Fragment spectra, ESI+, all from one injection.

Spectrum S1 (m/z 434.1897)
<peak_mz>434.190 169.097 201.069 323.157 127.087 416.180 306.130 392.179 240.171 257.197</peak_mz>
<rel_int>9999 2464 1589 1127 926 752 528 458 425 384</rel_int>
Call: Ion C17H32N5O4S2+, likely [M+H]+ of C17H31N5O4S2; structure open. Class: Carboxylic acids and derivatives. It comes off at 66 s.
Peak formulas, by exact mass: 127.087 C6H11N2O+; 169.097 C8H13N2O2+; 240.171 C12H22N3O2+; 257.197 C12H25N4O2+; 306.130 C12H24N3O2S2+; 323.157 C12H27N4O2S2+; 392.179 C15H30N5O3S2+; 416.180 C17H30N5O3S2+; 434.190 C17H32N5O4S2+ (precursor)

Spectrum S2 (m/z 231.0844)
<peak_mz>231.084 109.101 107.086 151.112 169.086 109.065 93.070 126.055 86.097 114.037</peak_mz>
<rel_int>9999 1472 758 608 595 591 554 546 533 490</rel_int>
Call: Low-mass fragments fit 126.055 C6H8NO2+, 107.086 C8H11+, 93.070 C7H9+. No confident formula. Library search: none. It comes off at 66 s.

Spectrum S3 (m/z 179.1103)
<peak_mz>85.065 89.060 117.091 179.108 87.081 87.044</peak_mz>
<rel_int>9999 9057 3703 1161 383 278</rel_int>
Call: Ranked ion formulas (unconfirmed): C8H19O2S+ (97% of fragment height). Top candidate: [M+H]+ of C8H18O2S. Under C8H19O2S+: fragments: 117.091 C6H13O2+, 85.065 C5H9O+. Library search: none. It comes off at 68 s.

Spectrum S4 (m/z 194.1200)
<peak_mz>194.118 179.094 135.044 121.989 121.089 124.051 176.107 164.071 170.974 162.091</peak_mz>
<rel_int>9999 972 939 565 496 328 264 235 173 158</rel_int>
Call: Ion C11H16NO2+, likely [M+H]+ of C11H15NO2; structure open. It comes off at 69 s.
Peak formulas, by exact mass: 121.089 C8H11N+•; 135.044 C8H7O2+; 162.091 C10H12NO+; 164.071 C9H10NO2+; 176.107 C11H14NO+; 179.094 C10H13NO2+•; 194.118 C11H16NO2+ (precursor)

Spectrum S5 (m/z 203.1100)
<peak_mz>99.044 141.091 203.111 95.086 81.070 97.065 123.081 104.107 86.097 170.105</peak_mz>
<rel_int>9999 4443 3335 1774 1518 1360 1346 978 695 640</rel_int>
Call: Ion formula probably C10H19O2S+. It comes off at 70 s.
Peak formulas, by exact mass: 81.070 C6H9+; 95.086 C7H11+; 97.065 C6H9O+; 99.044 C5H7O2+; 123.081 C8H11O+; 141.091 C8H13O2+; 203.111 C10H19O2S+ (precursor)

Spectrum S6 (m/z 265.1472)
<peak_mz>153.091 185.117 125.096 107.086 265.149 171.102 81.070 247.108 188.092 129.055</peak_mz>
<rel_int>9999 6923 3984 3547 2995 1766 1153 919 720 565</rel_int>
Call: Ranked ion formulas (unconfirmed): C12H25O4S+ (80% of fragment height). Top candidate: [M+H]+ of C12H24O4S. Under C12H25O4S+: peaks explained: 185.117 C10H17O3+, 171.102 C9H15O3+, 153.091 C9H13O2+, 129.055 C6H9O3+, 125.096 C8H13O+, 107.086 C8H11+, 81.070 C6H9+. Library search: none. It comes off at 70 s.

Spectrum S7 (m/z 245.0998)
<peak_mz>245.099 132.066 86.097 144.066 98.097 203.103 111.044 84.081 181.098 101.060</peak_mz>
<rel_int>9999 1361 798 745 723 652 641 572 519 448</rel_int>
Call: Low-mass fragments fit 101.060 C5H9O2+, 98.097 C6H12N+, 86.097 C5H12N+, 84.081 C5H10N+. Possible markers: 86.097 (leucine or isoleucine immonium), 84.081 (lysine or pipecolate immonium). No confident formula. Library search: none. It comes off at 72 s.

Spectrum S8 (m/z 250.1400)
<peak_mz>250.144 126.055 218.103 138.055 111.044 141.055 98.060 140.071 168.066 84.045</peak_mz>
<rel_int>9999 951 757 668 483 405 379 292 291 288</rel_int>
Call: Low-mass fragments fit 141.055 C7H9O3+, 140.071 C7H10NO2+, 126.055 C6H8NO2+, 111.044 C6H7O2+, 98.060 C5H8NO+, 84.045 C4H6NO+. Possible markers: 84.045 (glutamate or glutamine fragment). No confident formula. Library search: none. It comes off at 74 s.

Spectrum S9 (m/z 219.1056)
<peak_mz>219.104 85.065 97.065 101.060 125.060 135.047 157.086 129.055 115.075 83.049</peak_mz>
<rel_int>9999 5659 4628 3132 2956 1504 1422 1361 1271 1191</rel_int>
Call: Ion C10H19O3S+, likely [M+H]+ of C10H18O3S; structure open. A better scan would help confirm this. It comes off at 74 s.
Peak formulas, by exact mass: 83.049 C5H7O+; 85.065 C5H9O+; 97.065 C6H9O+; 101.060 C5H9O2+; 115.075 C6H11O2+; 125.060 C7H9O2+; 129.055 C6H9O3+; 135.047 C5H11O2S+; 157.086 C8H13O3+; 219.104 C10H19O3S+ (precursor)

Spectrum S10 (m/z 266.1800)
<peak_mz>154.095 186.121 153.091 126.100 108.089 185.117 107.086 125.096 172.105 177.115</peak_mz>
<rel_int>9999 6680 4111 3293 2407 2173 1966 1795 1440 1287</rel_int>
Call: No confident formula. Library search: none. It comes off at 75 s.

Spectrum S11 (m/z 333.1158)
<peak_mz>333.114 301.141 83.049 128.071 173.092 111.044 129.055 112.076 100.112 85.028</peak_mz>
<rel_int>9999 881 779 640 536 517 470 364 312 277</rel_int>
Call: Low-mass fragments fit 173.092 C7H13N2O3+, 129.055 C6H9O3+, 128.071 C6H10NO2+, 112.076 C6H10NO+, 111.044 C6H7O2+, 100.112 C6H14N+, 85.028 C4H5O2+, 83.049 C5H7O+. No confident formula. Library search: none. It comes off at 78 s.

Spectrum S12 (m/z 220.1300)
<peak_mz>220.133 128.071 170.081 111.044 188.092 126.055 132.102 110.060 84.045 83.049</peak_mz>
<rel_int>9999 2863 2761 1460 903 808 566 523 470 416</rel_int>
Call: Low-mass fragments fit 132.102 C6H14NO2+, 128.071 C6H10NO2+, 126.055 C6H8NO2+, 111.044 C6H7O2+, 110.060 C6H8NO+, 84.045 C4H6NO+, 83.049 C5H7O+. Possible markers: 84.045 (glutamate or glutamine fragment). No confident formula. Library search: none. It comes off at 82 s.

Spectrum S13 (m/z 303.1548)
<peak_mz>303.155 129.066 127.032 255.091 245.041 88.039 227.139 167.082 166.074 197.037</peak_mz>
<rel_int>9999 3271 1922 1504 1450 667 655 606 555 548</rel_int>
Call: Low-mass fragments fit 167.082 C8H11N2O2+, 129.066 C5H9N2O2+, 88.039 C3H6NO2+. No confident formula. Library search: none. It comes off at 83 s.

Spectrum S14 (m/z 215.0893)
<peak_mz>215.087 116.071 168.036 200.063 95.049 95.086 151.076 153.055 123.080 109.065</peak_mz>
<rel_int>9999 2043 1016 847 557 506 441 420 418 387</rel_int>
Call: No confident formula. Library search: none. It comes off at 84 s.

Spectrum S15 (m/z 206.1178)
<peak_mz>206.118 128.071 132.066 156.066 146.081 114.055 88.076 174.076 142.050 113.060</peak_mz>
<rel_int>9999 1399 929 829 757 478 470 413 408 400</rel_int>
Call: Ion formula probably C12H16NO2+. It comes off at 87 s.
Peak formulas, by exact mass: 88.076 C4H10NO+; 113.060 C6H9O2+; 114.055 C5H8NO2+; 128.071 C6H10NO2+; 206.118 C12H16NO2+ (precursor)

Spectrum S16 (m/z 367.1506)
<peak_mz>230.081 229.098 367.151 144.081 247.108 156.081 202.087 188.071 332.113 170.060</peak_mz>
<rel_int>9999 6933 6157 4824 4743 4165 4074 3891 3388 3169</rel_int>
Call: Losses from the precursor: H2O + NH3 to 332.113. Ranked ion formulas (unconfirmed): C17H23N2O7+ (89% of fragment height). Top candidate: [M+H]+ of C17H22N2O7. Under C17H23N2O7+: assigned ions: 332.113 C17H18NO6+, 247.108 C13H15N2O3+, 230.081 C13H12NO3+, 229.098 C13H13N2O2+, 202.087 C12H12NO2+, 188.071 C11H10NO2+, 170.060 C11H8NO+, 156.081 C11H10N+, 144.081 C10H10N+. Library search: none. It comes off at 88 s.

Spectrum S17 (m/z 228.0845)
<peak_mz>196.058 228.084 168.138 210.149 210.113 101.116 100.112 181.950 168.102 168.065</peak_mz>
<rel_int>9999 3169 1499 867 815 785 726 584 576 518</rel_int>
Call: Ion C8H15NNaO5+, likely [M+Na]+ of C8H15NO5; structure open. It comes off at 89 s.
Peak formulas, by exact mass: 100.112 C6H14N+; 168.065 C8H10NO3+; 196.058 C7H11NNaO4+; 228.084 C8H15NNaO5+ (precursor)

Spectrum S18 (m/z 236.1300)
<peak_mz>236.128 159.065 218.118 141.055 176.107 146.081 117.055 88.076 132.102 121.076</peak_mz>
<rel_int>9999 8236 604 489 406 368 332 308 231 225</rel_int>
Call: Ion formula probably C13H18NO3+. It comes off at 90 s.

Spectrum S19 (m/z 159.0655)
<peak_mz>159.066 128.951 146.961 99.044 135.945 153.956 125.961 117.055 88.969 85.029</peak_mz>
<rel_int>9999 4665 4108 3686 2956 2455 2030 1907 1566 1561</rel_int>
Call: Ion formula C7H11O4+; adduct and structure open. Possibly formed in the source. Much of the strong signal is not assigned to this ion. It comes off at 92 s.

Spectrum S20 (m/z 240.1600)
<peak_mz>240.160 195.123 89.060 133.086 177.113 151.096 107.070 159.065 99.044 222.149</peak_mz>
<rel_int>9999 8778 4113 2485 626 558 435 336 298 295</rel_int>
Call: Ion formula probably C13H22NO3+. A better scan would help confirm this. It comes off at 95 s.

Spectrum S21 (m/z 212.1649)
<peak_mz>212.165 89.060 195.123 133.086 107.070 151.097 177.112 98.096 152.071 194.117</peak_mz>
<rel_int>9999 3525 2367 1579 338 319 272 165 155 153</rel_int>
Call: Ion formula probably C12H22NO2+. It comes off at 97 s.

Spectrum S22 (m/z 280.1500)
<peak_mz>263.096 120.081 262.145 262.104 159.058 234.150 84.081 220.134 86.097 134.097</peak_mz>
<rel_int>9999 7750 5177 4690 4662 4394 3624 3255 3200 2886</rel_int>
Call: Low-mass fragments fit 134.097 C9H12N+, 120.081 C8H10N+, 86.097 C5H12N+, 84.081 C5H10N+. Possible markers: 120.081 (phenylalanine immonium), 86.097 (leucine or isoleucine immonium), 84.081 (lysine or pipecolate immonium). No confident formula. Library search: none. It comes off at 99 s.

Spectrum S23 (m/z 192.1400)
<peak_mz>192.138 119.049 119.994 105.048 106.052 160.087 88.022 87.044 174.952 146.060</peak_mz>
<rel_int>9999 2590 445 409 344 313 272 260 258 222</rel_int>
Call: No confident formula. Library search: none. It comes off at 99 s.

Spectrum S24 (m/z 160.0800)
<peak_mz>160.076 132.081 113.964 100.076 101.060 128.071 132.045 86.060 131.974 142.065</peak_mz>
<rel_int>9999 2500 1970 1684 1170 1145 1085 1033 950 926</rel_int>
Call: Low-mass fragments fit 100.076 C5H10NO+, 86.060 C4H8NO+. No confident formula. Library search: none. It comes off at 104 s.

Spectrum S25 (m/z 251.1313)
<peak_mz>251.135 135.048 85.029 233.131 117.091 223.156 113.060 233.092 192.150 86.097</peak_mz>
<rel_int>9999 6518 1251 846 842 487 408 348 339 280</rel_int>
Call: Low-mass fragments fit 117.091 C6H13O2+. Ranked ion formulas (unconfirmed): C11H23O4S+ (52% of fragment height). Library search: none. It comes off at 106 s.

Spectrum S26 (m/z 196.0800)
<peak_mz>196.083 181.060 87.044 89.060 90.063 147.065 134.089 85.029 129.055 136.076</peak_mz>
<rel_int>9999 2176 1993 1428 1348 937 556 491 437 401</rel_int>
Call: Ion C7H10N5O2+, likely [M+H]+ of C7H9N5O2; structure open. It comes off at 106 s.

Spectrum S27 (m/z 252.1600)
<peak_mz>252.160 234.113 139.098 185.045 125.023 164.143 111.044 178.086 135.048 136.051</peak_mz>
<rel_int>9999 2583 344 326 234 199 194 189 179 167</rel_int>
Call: Low-mass fragments fit 164.143 C11H18N+, 125.023 C6H5O3+, 111.044 C6H7O2+. No confident formula. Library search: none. It comes off at 106 s.

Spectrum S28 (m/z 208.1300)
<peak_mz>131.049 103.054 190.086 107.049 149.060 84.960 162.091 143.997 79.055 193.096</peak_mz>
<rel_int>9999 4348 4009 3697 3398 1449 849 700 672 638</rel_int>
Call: No confident formula. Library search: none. It comes off at 110 s.

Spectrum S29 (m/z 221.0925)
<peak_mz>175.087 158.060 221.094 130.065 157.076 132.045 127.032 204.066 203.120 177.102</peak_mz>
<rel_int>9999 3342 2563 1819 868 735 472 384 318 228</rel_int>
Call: Tentatively Oxindolylalanine, NC(CC1C(=O)Nc2ccccc21)C(=O)O (C11H12N2O3, [M+H]+). Class: Indoles and derivatives. It comes off at 111 s.
Chance of each structure for C11H12N2O3 [M+H]+: 0.64 Oxindolylalanine, NC(CC1C(=O)Nc2ccccc21)C(=O)O; 0.04 O=C(O)C1CC2c3ccccc3NOC2N1; 0.04 2-(3-amino-2-oxo-3,4-dihydro-1H-quinolin-4-yl)acetic acid, NC1C(=O)Nc2ccccc2C1CC(=O)O; 0.03 O=C(O)C1CC2(O)c3ccccc3NC2N1; 0.25 something else
Peak formulas, by exact mass: 130.065 C9H8N+; 132.045 C8H6NO+; 157.076 C10H9N2+; 158.060 C10H8NO+; 175.087 C10H11N2O+; 221.094 C11H13N2O3+ (precursor)

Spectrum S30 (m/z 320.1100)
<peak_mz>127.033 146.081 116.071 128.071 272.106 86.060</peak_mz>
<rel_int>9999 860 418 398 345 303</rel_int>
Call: Ranked ion formulas (unconfirmed): C12H22N3O3S2+ (100% of fragment height). Top candidate: [M+H]+ of C12H21N3O3S2. Under C12H22N3O3S2+: main product ions: 146.081 C6H12NO3+, 127.033 C5H7N2S+, 116.071 C5H10NO2+. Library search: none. It comes off at 111 s.

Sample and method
Source given for the study: environmental samples
Acquired on: Q Exactive
Study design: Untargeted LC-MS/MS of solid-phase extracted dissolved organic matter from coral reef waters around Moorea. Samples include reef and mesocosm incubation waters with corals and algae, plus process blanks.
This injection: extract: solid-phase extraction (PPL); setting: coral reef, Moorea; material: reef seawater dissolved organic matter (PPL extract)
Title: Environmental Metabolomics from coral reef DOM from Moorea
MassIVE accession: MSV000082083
